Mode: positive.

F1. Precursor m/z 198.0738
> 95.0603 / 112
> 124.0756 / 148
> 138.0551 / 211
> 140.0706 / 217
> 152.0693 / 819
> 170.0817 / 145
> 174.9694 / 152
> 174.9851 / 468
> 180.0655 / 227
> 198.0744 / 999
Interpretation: Best ion formula, uncertain: C7H13NNaO4+. A better scan would help confirm this. Observed at 3.4 min.

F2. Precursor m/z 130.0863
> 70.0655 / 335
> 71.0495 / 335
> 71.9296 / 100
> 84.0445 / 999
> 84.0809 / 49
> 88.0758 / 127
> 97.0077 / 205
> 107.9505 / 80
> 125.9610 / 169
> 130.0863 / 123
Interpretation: Likely formula C6H11NO2 ([M+H]+, ion C6H12NO2+). Confidence 0.80. Observed at 3.0 min.
Candidates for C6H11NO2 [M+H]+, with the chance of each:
  4-Acetamidobutanal, CC(=O)NCCCC=O 15%
  something else 85%
Peak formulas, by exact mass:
  70.0655 C4H8N+ (C2H4O2 lost)
  71.0495 C4H7O+ (C2H5NO lost)
  84.0445 C4H6NO+ (C2H6O lost)
  84.0809 C5H10N+ (CH2O2 lost)
  88.0758 C4H10NO+ (C2H2O lost)
  130.0863 C6H12NO2+ (precursor)

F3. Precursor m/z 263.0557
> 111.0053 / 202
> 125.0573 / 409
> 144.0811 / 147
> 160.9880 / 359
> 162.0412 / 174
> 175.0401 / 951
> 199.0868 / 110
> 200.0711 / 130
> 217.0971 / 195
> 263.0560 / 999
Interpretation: Best ion formula, uncertain: C8H16NaO6S+. Confidence 0.70. Observed at 3.5 min.
Peak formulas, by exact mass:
  111.0053 C3H4NaO3+
  125.0573 C5H10NaO2+
  160.9880 C3H6NaO4S+
  175.0401 C5H12NaO3S+ (C3H4O3 lost)
  263.0560 C8H16NaO6S+ (precursor)

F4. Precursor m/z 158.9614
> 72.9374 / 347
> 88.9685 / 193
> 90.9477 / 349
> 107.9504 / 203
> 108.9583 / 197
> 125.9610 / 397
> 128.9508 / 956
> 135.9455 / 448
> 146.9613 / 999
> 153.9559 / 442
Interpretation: Reads as inorganic or metal-containing ion. Confidence 0.80. Observed at 3.1 min.

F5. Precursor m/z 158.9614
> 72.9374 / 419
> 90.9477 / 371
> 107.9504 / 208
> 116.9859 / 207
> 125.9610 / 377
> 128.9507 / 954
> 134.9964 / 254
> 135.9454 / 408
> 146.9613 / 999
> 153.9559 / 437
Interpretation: Reads as inorganic or metal-containing ion. Confidence 0.80. Observed at 3.6 min.

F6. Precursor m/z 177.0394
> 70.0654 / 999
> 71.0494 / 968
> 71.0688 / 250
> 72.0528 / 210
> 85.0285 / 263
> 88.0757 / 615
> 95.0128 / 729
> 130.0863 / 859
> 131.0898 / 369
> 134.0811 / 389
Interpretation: By mass alone: 85.0285 C4H5O2+, 71.0494 C4H7O+. Observed at 3.3 min.

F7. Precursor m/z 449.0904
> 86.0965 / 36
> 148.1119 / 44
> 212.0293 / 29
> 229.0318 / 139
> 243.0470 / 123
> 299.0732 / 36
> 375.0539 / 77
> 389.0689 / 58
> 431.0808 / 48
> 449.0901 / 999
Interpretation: Candidate ion formulas, none certain: C22H17N4O5S+ (score 0.15, explains 97%). Losses from the precursor: H2O to 431.0808, C2H4O2 to 389.0689. By mass alone: 148.1119 C10H14N+, 86.0965 C5H12N+. Observed at 3.2 min.

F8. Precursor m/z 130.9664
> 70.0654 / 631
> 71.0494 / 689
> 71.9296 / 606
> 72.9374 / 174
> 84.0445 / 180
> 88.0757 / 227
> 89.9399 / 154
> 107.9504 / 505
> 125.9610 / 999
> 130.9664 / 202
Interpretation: Reads as inorganic or metal-containing ion. Confidence 0.80. Observed at 3.2 min.

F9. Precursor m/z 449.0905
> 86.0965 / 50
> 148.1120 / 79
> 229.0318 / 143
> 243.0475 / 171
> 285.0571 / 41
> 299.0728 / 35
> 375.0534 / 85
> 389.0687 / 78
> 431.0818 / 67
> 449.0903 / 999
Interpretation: Candidate ion formulas, none certain: C22H17N4O5S+ (score 0.25, explains 91%). Losses from the precursor: C2H4O2 to 389.0687. By mass alone: 148.1120 C10H14N+, 86.0965 C5H12N+. Observed at 3.0 min.

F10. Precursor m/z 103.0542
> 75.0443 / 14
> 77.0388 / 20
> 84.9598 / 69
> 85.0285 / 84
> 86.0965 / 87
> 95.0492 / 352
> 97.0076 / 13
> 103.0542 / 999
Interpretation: By mass alone: 77.0388 C6H5+. Observed at 3.6 min.

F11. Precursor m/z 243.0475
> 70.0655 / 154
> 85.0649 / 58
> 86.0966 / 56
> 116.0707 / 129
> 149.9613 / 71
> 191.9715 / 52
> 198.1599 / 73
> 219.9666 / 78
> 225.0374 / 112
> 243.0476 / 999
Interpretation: Losses from the precursor: H2O to 225.0374. By mass alone: 85.0649 C5H9O+. Observed at 3.1 min.

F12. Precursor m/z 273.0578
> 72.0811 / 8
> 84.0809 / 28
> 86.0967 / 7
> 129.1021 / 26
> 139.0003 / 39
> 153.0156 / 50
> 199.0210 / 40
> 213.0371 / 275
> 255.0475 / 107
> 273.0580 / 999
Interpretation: Losses from the precursor: H2O to 255.0475, C2H4O2 to 213.0371. Observed at 3.4 min.

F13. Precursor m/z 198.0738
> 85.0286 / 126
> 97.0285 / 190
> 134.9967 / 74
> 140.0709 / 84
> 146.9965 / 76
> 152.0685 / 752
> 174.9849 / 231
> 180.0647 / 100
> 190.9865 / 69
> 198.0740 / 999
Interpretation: Likely formula C7H13NO4 ([M+Na]+, ion C7H13NNaO4+). Confidence 0.71. Observed at 3.0 min.
Candidates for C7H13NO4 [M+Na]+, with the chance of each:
  2-aminoheptanedioic acid, NC(CCCCC(=O)O)C(=O)O 11%
  2-[[(1R)-1-carboxyethyl]amino]butanoic acid, CCC(NC(C)C(=O)O)C(=O)O 3%
  something else 86%
Peak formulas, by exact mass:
  85.0286 C4H5O2+
  97.0285 C5H5O2+
  140.0709 C7H10NO2+ (H3NaO2 lost)
  152.0685 C6H11NNaO2+ (CH2O2 lost)
  198.0740 C7H13NNaO4+ (precursor)

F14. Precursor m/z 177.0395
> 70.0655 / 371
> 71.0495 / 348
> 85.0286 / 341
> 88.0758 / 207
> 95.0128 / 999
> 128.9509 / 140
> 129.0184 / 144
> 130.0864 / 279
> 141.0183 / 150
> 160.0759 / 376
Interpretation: Losses from the precursor: 2 H2O to 141.0183. By mass alone: 129.0184 C5H5O4+, 85.0286 C4H5O2+, 71.0495 C4H7O+. Observed at 3.0 min.

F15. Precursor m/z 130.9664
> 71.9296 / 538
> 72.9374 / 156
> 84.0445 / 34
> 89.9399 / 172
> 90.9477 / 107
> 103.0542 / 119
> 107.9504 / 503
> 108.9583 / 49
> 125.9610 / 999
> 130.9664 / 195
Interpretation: Reads as inorganic or metal-containing ion. Confidence 0.80. Observed at 3.5 min.

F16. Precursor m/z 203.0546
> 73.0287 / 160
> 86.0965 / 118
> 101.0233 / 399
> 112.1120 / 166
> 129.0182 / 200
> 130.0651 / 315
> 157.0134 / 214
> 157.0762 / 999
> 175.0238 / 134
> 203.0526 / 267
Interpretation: Losses from the precursor: C2H4 to 175.0238, C2H6O to 157.0134. By mass alone: 157.0134 C6H5O5+, 129.0182 C5H5O4+, 101.0233 C4H5O3+, 73.0287 C3H5O2+. Observed at 2.9 min.

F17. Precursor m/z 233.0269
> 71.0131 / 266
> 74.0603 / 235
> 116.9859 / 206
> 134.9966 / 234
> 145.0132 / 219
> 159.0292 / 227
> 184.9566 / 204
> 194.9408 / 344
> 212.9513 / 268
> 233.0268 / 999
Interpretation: By mass alone: 71.0131 C3H3O2+. Observed at 3.4 min.

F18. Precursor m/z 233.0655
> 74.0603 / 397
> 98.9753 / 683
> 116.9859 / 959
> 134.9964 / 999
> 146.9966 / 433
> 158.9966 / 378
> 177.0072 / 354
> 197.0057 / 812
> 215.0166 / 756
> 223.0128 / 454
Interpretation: Ion formula C9H13O7+; adduct and structure open. A better scan would help confirm this. Much of the strong signal is not assigned to this ion. Observed at 3.6 min.

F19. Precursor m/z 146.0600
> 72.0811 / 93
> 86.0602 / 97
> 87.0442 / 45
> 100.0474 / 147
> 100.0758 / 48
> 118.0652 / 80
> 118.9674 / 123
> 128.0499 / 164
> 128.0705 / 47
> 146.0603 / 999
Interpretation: Best ion formula, uncertain: C9H8NO+. Observed at 3.3 min.

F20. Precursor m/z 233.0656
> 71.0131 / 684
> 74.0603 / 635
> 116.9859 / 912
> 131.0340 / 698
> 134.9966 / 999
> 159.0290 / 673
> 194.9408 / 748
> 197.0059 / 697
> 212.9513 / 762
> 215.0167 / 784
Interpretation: Losses from the precursor: C6H10O5 to 71.0131. By mass alone: 159.0290 C6H7O5+, 131.0340 C5H7O4+, 74.0603 C3H8NO+, 71.0131 C3H3O2+. Observed at 3.5 min.

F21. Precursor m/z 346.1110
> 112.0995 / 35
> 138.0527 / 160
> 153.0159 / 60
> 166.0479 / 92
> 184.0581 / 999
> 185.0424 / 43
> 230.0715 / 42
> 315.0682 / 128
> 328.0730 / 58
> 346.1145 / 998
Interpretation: Candidate ion formulas, none certain: C12H21NNaO9+ (score 0.44, explains 76%). Losses from the precursor: CH5N to 315.0682, C6H10O5 to 184.0581. Observed at 3.0 min.

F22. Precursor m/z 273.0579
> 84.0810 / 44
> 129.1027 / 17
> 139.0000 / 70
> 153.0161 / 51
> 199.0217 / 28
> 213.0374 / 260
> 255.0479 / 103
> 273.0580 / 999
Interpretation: Losses from the precursor: H2O to 255.0479, C2H4O2 to 213.0374. Observed at 3.2 min.

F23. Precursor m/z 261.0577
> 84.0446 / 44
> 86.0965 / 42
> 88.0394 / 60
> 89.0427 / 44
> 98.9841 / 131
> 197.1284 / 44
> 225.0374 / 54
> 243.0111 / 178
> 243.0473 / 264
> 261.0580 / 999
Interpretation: Losses from the precursor: H2O to 243.0473, 2 H2O to 225.0374. By mass alone: 88.0394 C3H6NO2+, 84.0446 C4H6NO+. Observed at 3.3 min.

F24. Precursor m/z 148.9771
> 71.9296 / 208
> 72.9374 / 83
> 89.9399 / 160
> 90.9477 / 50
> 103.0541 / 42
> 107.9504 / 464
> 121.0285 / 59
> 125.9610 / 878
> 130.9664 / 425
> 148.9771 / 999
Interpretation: Reads as iron adduct ion (FeC2H7NO3+). Confidence 0.97. Observed at 3.3 min.

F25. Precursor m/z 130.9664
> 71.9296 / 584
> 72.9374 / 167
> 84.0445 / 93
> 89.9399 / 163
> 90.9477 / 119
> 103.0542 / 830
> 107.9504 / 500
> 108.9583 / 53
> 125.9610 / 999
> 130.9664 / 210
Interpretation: Reads as iron adduct ion (FeC2H5NO2+). Confidence 0.97. Observed at 3.6 min.

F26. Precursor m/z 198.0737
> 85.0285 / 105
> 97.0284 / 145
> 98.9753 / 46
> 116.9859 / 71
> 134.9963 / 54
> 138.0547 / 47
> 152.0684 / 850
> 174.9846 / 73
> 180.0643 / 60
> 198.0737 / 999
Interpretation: Likely formula C7H13NO4 ([M+Na]+, ion C7H13NNaO4+). Confidence 0.73. Observed at 3.2 min.
Candidates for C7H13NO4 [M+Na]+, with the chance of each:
  2-aminoheptanedioic acid, NC(CCCCC(=O)O)C(=O)O 11%
  2-[[(1R)-1-carboxyethyl]amino]butanoic acid, CCC(NC(C)C(=O)O)C(=O)O 3%
  something else 86%
Peak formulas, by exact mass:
  85.0285 C4H5O2+
  97.0284 C5H5O2+
  138.0547 C7H8NO2+ (H5NaO2 lost)
  152.0684 C6H11NNaO2+ (CH2O2 lost)
  198.0737 C7H13NNaO4+ (precursor)

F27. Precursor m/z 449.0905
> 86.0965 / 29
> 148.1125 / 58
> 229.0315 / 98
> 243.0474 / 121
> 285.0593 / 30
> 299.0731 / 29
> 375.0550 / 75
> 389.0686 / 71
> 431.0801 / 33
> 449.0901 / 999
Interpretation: Losses from the precursor: H2O to 431.0801, C2H4O2 to 389.0686. By mass alone: 148.1125 C10H14N+, 86.0965 C5H12N+. Observed at 3.4 min.

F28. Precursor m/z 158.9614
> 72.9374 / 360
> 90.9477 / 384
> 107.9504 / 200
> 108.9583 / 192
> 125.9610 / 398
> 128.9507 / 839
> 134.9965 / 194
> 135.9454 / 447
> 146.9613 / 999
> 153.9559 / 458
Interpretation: Reads as inorganic or metal-containing ion. Confidence 0.80. Observed at 3.4 min.

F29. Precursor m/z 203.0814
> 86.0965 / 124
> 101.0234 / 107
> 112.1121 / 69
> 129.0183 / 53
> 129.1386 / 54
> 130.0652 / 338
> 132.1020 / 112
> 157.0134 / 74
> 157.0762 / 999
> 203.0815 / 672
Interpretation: Best ion formula, uncertain: C11H11N2O2+. Possibly formed in the source. Confidence 0.79. Observed at 3.4 min.
Peak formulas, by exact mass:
  130.0652 C9H8N+ (C2H3NO2 lost)
  157.0762 C10H9N2+ (CH2O2 lost)
  203.0815 C11H11N2O2+ (precursor)

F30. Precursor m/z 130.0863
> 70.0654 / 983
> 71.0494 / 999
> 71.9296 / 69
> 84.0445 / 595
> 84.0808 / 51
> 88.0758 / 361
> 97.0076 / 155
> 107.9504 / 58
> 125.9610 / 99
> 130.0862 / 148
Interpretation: Likely formula C6H11NO2 ([M+H]+, ion C6H12NO2+). Confidence 0.80. Observed at 3.2 min.
Candidates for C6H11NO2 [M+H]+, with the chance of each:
  4-Acetamidobutanal, CC(=O)NCCCC=O 31%
  something else 69%
Peak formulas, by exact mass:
  70.0654 C4H8N+ (C2H4O2 lost)
  71.0494 C4H7O+ (C2H5NO lost)
  84.0445 C4H6NO+ (C2H6O lost)
  84.0808 C5H10N+ (CH2O2 lost)
  88.0758 C4H10NO+ (C2H2O lost)
  130.0862 C6H12NO2+ (precursor)

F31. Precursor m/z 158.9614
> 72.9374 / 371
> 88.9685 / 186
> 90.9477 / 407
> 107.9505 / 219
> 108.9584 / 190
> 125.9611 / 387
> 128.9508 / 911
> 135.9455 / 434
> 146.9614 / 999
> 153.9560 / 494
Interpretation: Reads as inorganic or metal-containing ion. Confidence 0.80. Observed at 3.0 min.

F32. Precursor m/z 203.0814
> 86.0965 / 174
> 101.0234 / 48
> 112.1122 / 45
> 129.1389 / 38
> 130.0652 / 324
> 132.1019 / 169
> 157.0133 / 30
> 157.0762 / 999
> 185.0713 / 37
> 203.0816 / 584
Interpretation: Best ion formula, uncertain: C11H11N2O2+. Possibly formed in the source. Confidence 0.62. Observed at 3.5 min.
Peak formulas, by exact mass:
  130.0652 C9H8N+ (C2H3NO2 lost)
  157.0762 C10H9N2+ (CH2O2 lost)
  203.0816 C11H11N2O2+ (precursor)

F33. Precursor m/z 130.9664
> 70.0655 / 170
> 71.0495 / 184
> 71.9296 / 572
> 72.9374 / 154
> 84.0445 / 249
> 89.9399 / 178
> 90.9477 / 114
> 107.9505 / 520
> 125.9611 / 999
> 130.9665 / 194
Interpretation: Reads as inorganic or metal-containing ion. Confidence 0.80. Observed at 3.0 min.

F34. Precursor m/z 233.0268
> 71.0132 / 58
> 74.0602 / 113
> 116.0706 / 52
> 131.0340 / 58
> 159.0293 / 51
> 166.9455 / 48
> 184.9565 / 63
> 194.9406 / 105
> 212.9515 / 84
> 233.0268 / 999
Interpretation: By mass alone: 131.0340 C5H7O4+, 71.0132 C3H3O2+. Observed at 3.3 min.

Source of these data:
Sample origin: Solanum lycopersicum
Mass spectrometer: Q Exactive
Material: Seedling
Extract: methanol-water (1:1)
Method: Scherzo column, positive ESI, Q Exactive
Time: 3 days post planting
Data set: Tomato Endophyte Positive Mode
